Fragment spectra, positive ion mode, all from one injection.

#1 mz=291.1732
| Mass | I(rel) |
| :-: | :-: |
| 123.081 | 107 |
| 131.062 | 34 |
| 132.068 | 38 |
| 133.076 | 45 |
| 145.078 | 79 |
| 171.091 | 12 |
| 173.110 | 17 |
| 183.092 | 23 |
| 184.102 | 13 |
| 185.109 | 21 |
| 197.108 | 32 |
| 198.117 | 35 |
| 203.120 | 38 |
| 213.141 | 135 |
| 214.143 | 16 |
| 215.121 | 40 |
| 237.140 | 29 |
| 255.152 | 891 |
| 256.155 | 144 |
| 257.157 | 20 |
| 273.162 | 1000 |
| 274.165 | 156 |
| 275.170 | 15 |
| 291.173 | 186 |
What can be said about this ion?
Likely formula C16H22N2O3 ([M+H]+, ion C16H23N2O3+). Eluted at 141 s.
Assigned peaks: m/z 291.173 C16H23N2O3+ (precursor) | m/z 273.162 C16H21N2O2+ | m/z 255.152 C16H19N2O+ | m/z 133.076 C8H9N2+ | m/z 123.081 C8H11O+

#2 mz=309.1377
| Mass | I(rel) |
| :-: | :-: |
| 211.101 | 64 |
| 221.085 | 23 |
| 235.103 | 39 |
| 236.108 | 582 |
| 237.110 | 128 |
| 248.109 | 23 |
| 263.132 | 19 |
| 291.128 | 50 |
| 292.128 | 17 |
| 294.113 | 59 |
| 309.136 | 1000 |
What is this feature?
Likely metal adduct ion. Eluted at 172 s.

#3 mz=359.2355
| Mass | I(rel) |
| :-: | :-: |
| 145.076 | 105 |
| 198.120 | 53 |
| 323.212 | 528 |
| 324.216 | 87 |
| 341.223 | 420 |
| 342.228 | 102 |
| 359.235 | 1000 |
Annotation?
Ion formula probably C21H31N2O3+. Eluted at 208 s.
Assigned peaks: m/z 359.235 C21H31N2O3+ (precursor) | m/z 341.223 C21H29N2O2+ | m/z 323.212 C21H27N2O+ | m/z 145.076 C9H9N2+

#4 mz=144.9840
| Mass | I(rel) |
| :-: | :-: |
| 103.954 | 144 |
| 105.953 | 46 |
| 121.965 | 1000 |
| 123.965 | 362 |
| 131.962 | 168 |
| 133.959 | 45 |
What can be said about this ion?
Likely inorganic or metal-containing ion. A better scan would help confirm this. Eluted at 546 s.

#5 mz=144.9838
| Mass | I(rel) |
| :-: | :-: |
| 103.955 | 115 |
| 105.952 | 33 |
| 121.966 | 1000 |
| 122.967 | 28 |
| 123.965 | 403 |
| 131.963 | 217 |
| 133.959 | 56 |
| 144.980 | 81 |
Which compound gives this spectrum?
Likely inorganic or metal-containing ion. A better scan would help confirm this. Eluted at 551 s.

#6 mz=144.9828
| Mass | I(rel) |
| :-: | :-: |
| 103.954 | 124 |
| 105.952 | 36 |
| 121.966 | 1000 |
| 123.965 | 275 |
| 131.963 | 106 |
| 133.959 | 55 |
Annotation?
Likely inorganic or metal-containing ion. Eluted at 582 s.

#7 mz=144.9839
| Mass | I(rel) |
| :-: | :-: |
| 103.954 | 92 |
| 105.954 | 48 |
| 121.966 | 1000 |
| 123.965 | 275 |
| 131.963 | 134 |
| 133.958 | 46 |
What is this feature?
Likely inorganic or metal-containing ion. A better scan would help confirm this. Eluted at 587 s.

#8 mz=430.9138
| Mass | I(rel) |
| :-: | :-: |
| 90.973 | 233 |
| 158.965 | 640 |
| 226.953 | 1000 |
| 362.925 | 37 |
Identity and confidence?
Likely inorganic or metal-containing ion. Eluted at 601 s.

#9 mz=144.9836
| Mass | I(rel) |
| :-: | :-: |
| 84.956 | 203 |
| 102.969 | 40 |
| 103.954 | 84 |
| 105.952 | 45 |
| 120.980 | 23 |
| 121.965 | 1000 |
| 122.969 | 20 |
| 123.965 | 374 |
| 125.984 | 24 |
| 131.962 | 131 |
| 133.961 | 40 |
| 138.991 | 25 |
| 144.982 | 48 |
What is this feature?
Likely inorganic or metal-containing ion. Eluted at 605 s.

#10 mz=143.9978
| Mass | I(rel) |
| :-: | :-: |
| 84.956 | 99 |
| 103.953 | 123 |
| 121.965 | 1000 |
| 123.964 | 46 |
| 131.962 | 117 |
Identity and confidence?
Likely inorganic or metal-containing ion. Eluted at 609 s.
